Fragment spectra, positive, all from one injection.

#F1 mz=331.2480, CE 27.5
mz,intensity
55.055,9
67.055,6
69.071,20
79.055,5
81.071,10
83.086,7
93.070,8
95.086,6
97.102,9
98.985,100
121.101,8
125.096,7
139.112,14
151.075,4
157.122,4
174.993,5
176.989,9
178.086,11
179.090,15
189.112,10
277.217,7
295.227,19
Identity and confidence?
Best ion formula, uncertain: C18H35O5+. Some main peaks are unassigned, so the spectrum may be mixed.

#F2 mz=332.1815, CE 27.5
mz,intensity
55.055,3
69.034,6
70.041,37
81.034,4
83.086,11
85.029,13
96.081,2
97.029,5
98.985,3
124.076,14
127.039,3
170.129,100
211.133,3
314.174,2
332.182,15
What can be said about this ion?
Best ion formula, uncertain: C14H26N3O6+.
Peak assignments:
- 69.034 C4H5O+
- 81.034 C5H5O+
- 83.086 C6H11+
- 85.029 C4H5O2+
- 97.029 C5H5O2+
- 124.076 C7H10NO+
- 170.129 C8H16N3O+
- 332.182 precursor

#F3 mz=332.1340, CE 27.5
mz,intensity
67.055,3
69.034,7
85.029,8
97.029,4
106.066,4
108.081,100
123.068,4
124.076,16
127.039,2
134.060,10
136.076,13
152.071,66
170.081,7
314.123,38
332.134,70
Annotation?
[M+H]+ of C14H21NO8; a weak lead is Pyridoxine + O-Hex, Cc1ncc(COC2OC(CO)C(O)C(O)C2O)c(CO)c1O or something close to it. Likely class: Pyridines and derivatives.
Structure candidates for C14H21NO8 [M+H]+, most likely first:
- Pyridoxine + O-Hex, Cc1ncc(COC2OC(CO)C(O)C(O)C2O)c(CO)c1O 24%
- Cc1ncc(COCC2OC(O)C(O)C(O)C2O)c(CO)c1O 6%
- Cc1ncc(COC2(CO)OC(CO)C(O)C2O)c(CO)c1O 4%
- none of these 66%
Peak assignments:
- 69.034 C4H5O+
- 85.029 C4H5O2+
- 106.066 C7H8N+
- 108.081 C7H10N+
- 124.076 C7H10NO+
- 134.060 C8H8NO+
- 136.076 C8H10NO+
- 152.071 C8H10NO2+
- 170.081 C8H12NO3+
- 314.123 C14H20NO7+ (loss of H2O)
- 332.134 precursor

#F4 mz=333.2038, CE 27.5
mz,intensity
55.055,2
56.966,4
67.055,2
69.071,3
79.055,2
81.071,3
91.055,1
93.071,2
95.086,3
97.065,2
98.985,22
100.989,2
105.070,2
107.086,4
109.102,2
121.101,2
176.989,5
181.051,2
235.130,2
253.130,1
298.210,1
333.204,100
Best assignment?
Best ion formula, uncertain: C18H30NaO4+.
Peak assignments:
- 55.055 C4H7+
- 67.055 C5H7+
- 69.071 C5H9+
- 79.055 C6H7+
- 81.071 C6H9+
- 91.055 C7H7+
- 93.071 C7H9+
- 95.086 C7H11+
- 97.065 C6H9O+
- 105.070 C8H9+
- 107.086 C8H11+
- 109.102 C8H13+
- 121.101 C9H13+
- 235.130 C12H20NaO3+ (loss of C6H10O)
- 333.204 precursor

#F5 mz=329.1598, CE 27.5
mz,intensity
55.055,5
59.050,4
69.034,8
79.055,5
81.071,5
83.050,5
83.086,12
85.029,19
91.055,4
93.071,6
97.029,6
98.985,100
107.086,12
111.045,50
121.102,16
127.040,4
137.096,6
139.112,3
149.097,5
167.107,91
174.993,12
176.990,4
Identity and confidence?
Likely formula C16H24O7 ([M+H]+, ion C16H25O7+).
Peak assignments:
- 55.055 C4H7+
- 59.050 C3H7O+
- 69.034 C4H5O+
- 79.055 C6H7+
- 81.071 C6H9+
- 83.050 C5H7O+
- 83.086 C6H11+
- 85.029 C4H5O2+
- 93.071 C7H9+
- 97.029 C5H5O2+
- 107.086 C8H11+
- 111.045 C6H7O2+
- 121.102 C9H13+
- 137.096 C9H13O+
- 149.097 C10H13O+
- 167.107 C10H15O2+

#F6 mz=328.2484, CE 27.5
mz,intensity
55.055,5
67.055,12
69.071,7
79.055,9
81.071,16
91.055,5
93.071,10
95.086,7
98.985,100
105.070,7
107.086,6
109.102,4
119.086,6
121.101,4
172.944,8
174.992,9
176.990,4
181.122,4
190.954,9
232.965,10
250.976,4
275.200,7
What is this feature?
Likely formula C18H30O4 ([M+NH4]+, ion C18H34NO4+). Some main peaks are unassigned, so the spectrum may be mixed.

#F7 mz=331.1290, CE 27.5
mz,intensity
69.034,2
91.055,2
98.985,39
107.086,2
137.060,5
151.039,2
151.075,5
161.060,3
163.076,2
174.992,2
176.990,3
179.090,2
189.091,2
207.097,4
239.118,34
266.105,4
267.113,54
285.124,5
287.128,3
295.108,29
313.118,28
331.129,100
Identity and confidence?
Likely formula C17H18N2O5 ([M+H]+, ion C17H19N2O5+).
Peak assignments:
- 69.034 C4H5O+
- 137.060 C8H9O2+
- 151.075 C9H11O2+
- 161.060 C10H9O2+
- 189.091 C12H13O2+
- 239.118 C15H15N2O+ (loss of C2H4O4)
- 267.113 C16H15N2O2+ (loss of CH2O2 + H2O)
- 285.124 C16H17N2O3+ (loss of CH2O2)
- 295.108 C17H15N2O3+ (loss of 2 H2O)
- 313.118 C17H17N2O4+ (loss of H2O)
- 331.129 precursor

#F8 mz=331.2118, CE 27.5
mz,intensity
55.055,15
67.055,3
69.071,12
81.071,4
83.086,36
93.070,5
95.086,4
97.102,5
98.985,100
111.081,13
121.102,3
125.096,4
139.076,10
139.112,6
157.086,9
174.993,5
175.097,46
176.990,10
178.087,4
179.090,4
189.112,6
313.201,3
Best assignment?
Best ion formula, uncertain: C17H31O6+.
Peak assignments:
- 55.055 C4H7+
- 69.071 C5H9+
- 83.086 C6H11+
- 93.070 C7H9+
- 95.086 C7H11+
- 97.102 C7H13+
- 111.081 C7H11O+
- 125.096 C8H13O+
- 139.076 C8H11O2+
- 139.112 C9H15O+
- 157.086 C8H13O3+
- 175.097 C8H15O4+
- 189.112 C9H17O4+

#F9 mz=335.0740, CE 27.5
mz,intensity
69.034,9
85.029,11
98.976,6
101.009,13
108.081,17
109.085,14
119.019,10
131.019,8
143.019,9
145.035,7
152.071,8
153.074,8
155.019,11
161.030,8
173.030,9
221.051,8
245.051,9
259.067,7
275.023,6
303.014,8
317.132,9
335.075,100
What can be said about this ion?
By mass alone: 152.071 C8H10NO2+, 108.081 C7H10N+, 85.029 C4H5O2+, 69.034 C4H5O+. Formula: undetermined. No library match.

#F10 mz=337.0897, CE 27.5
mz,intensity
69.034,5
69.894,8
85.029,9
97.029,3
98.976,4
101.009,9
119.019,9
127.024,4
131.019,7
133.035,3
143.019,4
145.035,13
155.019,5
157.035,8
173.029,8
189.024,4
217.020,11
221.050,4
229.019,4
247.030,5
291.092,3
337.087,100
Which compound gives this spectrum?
By mass alone: 97.029 C5H5O2+, 85.029 C4H5O2+, 69.034 C4H5O+. Formula: undetermined. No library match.

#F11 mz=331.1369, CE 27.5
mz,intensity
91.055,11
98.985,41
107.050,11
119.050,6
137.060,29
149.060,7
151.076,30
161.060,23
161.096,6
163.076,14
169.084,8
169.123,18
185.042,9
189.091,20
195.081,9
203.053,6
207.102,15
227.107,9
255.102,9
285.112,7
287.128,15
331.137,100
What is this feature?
Losses from the precursor: C6H10O5 to 169.084. By mass alone: 169.123 C10H17O2+, 107.050 C7H7O+, 91.055 C7H7+. Tentative formulas, best first: C13H24NaO8+ (score 0.09, explains 79%). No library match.

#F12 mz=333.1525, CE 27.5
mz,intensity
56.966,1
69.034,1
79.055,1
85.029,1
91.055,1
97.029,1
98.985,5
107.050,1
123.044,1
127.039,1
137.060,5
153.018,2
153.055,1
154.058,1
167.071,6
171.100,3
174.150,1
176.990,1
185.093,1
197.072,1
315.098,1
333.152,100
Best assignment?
Losses from the precursor: C6H10O5 to 171.100. By mass alone: 174.150 C9H20NO2+, 153.055 C8H9O3+, 127.039 C6H7O3+, 123.044 C7H7O2+, 107.050 C7H7O+, 97.029 C5H5O2+, 91.055 C7H7+, 85.029 C4H5O2+, 79.055 C6H7+. Formula: undetermined. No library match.

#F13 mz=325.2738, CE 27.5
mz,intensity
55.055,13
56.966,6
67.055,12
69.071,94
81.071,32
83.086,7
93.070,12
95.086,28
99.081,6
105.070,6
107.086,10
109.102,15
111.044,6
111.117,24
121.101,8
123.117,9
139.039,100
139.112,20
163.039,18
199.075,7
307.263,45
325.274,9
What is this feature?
Ion formula C20H37O3+; adduct and structure open.
Peak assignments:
- 55.055 C4H7+
- 67.055 C5H7+
- 69.071 C5H9+
- 81.071 C6H9+
- 83.086 C6H11+
- 93.070 C7H9+
- 95.086 C7H11+
- 99.081 C6H11O+
- 105.070 C8H9+
- 107.086 C8H11+
- 109.102 C8H13+
- 111.044 C6H7O2+
- 111.117 C8H15+
- 121.101 C9H13+
- 123.117 C9H15+
- 139.112 C9H15O+
- 307.263 C20H35O2+ (loss of H2O)
- 325.274 precursor

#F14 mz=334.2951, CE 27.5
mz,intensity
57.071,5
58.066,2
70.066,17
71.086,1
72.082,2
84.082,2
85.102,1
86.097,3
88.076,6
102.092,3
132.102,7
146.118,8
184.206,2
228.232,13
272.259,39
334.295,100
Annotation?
[M+H]+ of C18H39NO4; a weak lead is 2-[2-[decyl-[2-(2-hydroxyethoxy)ethyl]amino]ethoxy]ethanol, CCCCCCCCCCN(CCOCCO)CCOCCO or something close to it. Likely class: Organonitrogen compounds.
Structure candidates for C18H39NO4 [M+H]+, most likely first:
- 2-[2-[decyl-[2-(2-hydroxyethoxy)ethyl]amino]ethoxy]ethanol, CCCCCCCCCCN(CCOCCO)CCOCCO 63%
- none of these 37%
Peak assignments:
- 57.071 C4H9+
- 58.066 C3H8N+
- 70.066 C4H8N+
- 72.082 C4H10N+
- 84.082 C5H10N+
- 86.097 C5H12N+
- 88.076 C4H10NO+
- 102.092 C5H12NO+
- 132.102 C6H14NO2+
- 146.118 C7H16NO2+
- 184.206 C12H26N+
- 228.232 C14H30NO+
- 272.259 C16H34NO2+ (loss of C2H6O2)
- 334.295 precursor

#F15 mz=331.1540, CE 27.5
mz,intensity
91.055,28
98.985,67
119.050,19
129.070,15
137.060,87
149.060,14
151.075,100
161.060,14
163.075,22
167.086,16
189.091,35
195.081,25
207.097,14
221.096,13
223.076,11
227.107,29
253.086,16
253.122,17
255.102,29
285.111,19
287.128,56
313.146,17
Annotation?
Likely formula C19H22O5 ([M+H]+, ion C19H23O5+).
Peak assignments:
- 91.055 C7H7+
- 119.050 C8H7O+
- 129.070 C10H9+
- 137.060 C8H9O2+
- 149.060 C9H9O2+
- 151.075 C9H11O2+
- 161.060 C10H9O2+
- 163.075 C10H11O2+
- 167.086 C13H11+
- 189.091 C12H13O2+
- 195.081 C14H11O+
- 221.096 C16H13O+
- 227.107 C15H15O2+
- 253.086 C16H13O3+ (loss of C3H10O2)
- 253.122 C17H17O2+ (loss of C2H6O3)
- 255.102 C16H15O3+ (loss of C3H8O2)
- 287.128 C17H19O4+ (loss of C2H4O)

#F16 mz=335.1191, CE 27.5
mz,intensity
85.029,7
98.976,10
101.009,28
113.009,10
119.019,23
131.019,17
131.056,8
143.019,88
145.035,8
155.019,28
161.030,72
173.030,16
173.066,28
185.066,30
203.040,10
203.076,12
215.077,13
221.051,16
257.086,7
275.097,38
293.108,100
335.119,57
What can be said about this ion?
Losses from the precursor: C2H2O to 293.108, C2H4O2 to 275.097, C5H8O4 to 203.076, C6H10O5 to 173.066. By mass alone: 85.029 C4H5O2+. Formula: undetermined. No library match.

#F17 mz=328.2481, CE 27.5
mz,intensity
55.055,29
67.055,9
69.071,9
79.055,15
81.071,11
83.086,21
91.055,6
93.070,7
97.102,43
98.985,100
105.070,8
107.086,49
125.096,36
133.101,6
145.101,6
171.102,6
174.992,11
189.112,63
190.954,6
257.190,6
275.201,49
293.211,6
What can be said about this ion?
Ion formula C18H34NO4+; adduct and structure open.
Peak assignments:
- 55.055 C4H7+
- 67.055 C5H7+
- 69.071 C5H9+
- 79.055 C6H7+
- 81.071 C6H9+
- 83.086 C6H11+
- 91.055 C7H7+
- 93.070 C7H9+
- 97.102 C7H13+
- 105.070 C8H9+
- 107.086 C8H11+
- 125.096 C8H13O+
- 133.101 C10H13+
- 145.101 C11H13+
- 171.102 C9H15O3+
- 189.112 C9H17O4+
- 257.190 C18H25O+ (loss of H9NO3)
- 275.201 C18H27O2+ (loss of 2 H2O + NH3)
- 293.211 C18H29O3+ (loss of H2O + NH3)

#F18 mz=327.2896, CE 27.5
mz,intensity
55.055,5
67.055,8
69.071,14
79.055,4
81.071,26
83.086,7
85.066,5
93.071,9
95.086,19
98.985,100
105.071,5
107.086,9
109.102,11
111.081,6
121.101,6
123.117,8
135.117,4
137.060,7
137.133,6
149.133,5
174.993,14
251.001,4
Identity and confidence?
Likely formula C20H38O3 ([M+H]+, ion C20H39O3+). Some main peaks are unassigned, so the spectrum may be mixed.

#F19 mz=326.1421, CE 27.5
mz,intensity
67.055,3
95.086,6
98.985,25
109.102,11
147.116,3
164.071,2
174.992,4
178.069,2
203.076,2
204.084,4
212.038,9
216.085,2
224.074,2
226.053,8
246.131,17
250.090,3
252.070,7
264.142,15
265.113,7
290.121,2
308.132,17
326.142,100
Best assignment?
Losses from the precursor: H2O to 308.132. By mass alone: 109.102 C8H13+, 95.086 C7H11+. Formula: undetermined. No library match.

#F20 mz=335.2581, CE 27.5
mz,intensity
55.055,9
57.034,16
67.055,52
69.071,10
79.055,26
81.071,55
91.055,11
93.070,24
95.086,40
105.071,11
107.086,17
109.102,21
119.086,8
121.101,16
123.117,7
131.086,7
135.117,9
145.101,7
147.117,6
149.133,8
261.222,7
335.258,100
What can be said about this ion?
A weak lead: MG 18:3, C21H36O4, [M+H-H2O]+.
Peak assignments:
- 55.055 C4H7+
- 57.034 C3H5O+
- 67.055 C5H7+
- 69.071 C5H9+
- 79.055 C6H7+
- 81.071 C6H9+
- 91.055 C7H7+
- 93.070 C7H9+
- 95.086 C7H11+
- 105.071 C8H9+
- 107.086 C8H11+
- 109.102 C8H13+
- 119.086 C9H11+
- 121.101 C9H13+
- 123.117 C9H15+
- 131.086 C10H11+
- 135.117 C10H15+
- 145.101 C11H13+
- 147.117 C11H15+
- 149.133 C11H17+
- 261.222 C18H29O+ (loss of C3H6O2)
- 335.258 precursor

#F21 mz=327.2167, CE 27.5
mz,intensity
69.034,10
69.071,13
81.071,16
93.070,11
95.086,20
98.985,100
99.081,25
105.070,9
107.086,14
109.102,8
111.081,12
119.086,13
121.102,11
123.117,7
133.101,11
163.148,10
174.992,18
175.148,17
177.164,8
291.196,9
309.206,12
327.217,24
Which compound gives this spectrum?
Best ion formula, uncertain: C18H31O5+.
Peak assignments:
- 69.034 C4H5O+
- 69.071 C5H9+
- 81.071 C6H9+
- 93.070 C7H9+
- 95.086 C7H11+
- 99.081 C6H11O+
- 105.070 C8H9+
- 107.086 C8H11+
- 109.102 C8H13+
- 111.081 C7H11O+
- 119.086 C9H11+
- 121.102 C9H13+
- 123.117 C9H15+
- 133.101 C10H13+
- 163.148 C12H19+
- 175.148 C13H19+
- 177.164 C13H21+
- 291.196 C18H27O3+ (loss of 2 H2O)
- 309.206 C18H29O4+ (loss of H2O)
- 327.217 precursor

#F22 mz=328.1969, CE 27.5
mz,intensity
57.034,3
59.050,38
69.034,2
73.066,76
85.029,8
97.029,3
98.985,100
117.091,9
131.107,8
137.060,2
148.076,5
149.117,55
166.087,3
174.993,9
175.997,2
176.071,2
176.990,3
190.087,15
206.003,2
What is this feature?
Likely formula C13H26O8 ([M+NH4]+, ion C13H30NO8+).
Peak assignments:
- 59.050 C3H7O+
- 73.066 C4H9O+
- 85.029 C4H5O2+
- 117.091 C6H13O2+
- 131.107 C7H15O2+
- 149.117 C7H17O3+

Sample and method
Source given for the study: Camellia sinensis
Acquired on: Q Exactive
Title: Reference metabolome of Camellia sinensis, several tissues, redundant spectra removed
